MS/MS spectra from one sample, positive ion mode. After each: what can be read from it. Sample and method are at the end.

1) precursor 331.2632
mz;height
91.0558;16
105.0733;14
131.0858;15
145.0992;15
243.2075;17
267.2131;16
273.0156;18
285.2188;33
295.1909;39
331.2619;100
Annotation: Composition C22H35O2+; not identified further. Retention time: 2.2 min.

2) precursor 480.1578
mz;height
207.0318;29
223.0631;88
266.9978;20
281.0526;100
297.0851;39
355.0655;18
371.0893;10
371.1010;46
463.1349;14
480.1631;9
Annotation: Likely siloxane background ion. Retention time: 2.2 min.

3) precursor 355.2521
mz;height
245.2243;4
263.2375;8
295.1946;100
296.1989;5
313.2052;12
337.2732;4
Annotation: Neutral losses: C3H6 to 313.2052. Tentative formulas, best first: C18H35N4OS+ (67% of fragment height). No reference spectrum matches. Retention time: 2.2 min.

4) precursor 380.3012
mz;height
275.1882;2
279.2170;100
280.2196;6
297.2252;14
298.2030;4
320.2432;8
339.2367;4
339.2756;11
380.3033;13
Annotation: Tentative formulas, best first: C19H42NO6+ (44% of fragment height). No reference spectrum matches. Retention time: 2.2 min.

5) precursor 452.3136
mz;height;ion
258.2787;8;C16H36NO+ (loss of C6H11O5P)
280.3020;30;C19H38N+ (loss of C3H9O6P)
295.1975;15;
298.3108;12;C19H40NO+ (loss of C3H7O5P)
310.1670;7;
378.2810;5;
409.2687;4;
434.2999;10;
434.3148;4;
452.3146;100;precursor
Annotation: Tentative composition C22H47NO6P+. Retention time: 2.3 min.

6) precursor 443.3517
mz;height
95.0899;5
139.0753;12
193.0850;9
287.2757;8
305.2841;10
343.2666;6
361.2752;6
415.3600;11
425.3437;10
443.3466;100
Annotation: Neutral losses: H2O to 425.3437, CO to 415.3600. Tentative formulas, best first: C29H47O3+ (52% of fragment height). If C29H47O3+: fragments: 425.3437 C29H45O2+, 415.3600 C28H47O2+, 361.2752 C23H37O3+, 305.2841 C21H37O+, 287.2757 C21H35+, 139.0753 C8H11O2+. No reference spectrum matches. Retention time: 2.2 min.

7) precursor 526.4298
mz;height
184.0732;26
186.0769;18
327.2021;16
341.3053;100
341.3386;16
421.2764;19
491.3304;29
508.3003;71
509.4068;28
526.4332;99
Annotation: Tentative composition C27H60NO8+. This spectrum alone may not be enough to confirm it. Retention time: 2.1 min.

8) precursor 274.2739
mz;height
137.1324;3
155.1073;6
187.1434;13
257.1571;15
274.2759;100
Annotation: Tentative composition C16H36NO2+. Retention time: 2.2 min.

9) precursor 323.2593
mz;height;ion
69.0745;11;
81.0721;15;
121.1008;10;C9H13+
135.1260;9;
147.1151;15;
151.1145;10;
179.1427;29;C12H19O+ (loss of C8H16O2)
277.2168;100;C18H29O2+ (loss of C2H6O)
305.2430;10;
323.2610;93;precursor
Annotation: Tentative composition C20H35O3+. Retention time: 2.1 min.

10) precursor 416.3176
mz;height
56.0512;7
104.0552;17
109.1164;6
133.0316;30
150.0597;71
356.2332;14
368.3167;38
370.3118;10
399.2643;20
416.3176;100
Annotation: Neutral losses: CH4S to 368.3167. Tentative formulas, best first: C23H46NO3S+ (41% of fragment height). Top candidate: [M+H]+ of C23H45NO3S. If C23H46NO3S+: peaks explained: 368.3167 C22H42NO3+, 150.0597 C5H12NO2S+, 133.0316 C5H9O2S+. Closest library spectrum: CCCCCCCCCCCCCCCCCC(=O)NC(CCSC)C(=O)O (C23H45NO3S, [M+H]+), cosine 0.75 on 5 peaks; too weak to name it. Retention time: 2.1 min.

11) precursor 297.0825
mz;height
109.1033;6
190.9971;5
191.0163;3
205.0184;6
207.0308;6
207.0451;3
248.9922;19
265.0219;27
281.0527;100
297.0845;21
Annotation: Likely siloxane background ion. Retention time: 2.1 min.

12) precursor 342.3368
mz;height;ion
283.2639;100;C18H35O2+ (loss of C3H9N)
283.2914;5;
301.2108;14;
301.2403;4;
342.3373;82;precursor
Annotation: Tentative composition C21H44NO2+. Retention time: 2.3 min.

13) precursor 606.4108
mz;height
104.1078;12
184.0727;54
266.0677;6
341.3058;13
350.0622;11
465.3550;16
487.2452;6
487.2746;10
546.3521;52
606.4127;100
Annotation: Ion C31H61NO8P+, likely [M+H]+ of C31H60NO8P; structure open. Retention time: 2.2 min.

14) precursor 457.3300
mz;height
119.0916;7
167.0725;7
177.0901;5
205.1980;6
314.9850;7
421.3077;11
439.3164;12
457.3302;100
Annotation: Tentative composition C29H45O4+. This scan alone may not settle the call. Retention time: 2.1 min.

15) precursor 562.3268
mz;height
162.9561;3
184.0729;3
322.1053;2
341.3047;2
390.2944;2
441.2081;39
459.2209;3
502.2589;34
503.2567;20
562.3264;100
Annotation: Tentative composition C26H54KNO7P+. Retention time: 2.2 min.

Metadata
Species: Rattus norvegicus
Study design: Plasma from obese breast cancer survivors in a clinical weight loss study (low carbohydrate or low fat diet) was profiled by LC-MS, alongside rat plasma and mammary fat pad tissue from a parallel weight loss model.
Sample metadata: material: mammary gland fat pad; method: QTOF positive mode
Dataset: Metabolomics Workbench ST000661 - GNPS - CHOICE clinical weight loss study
Keywords: Metabolomics Workbench, ST000661, MS analysis
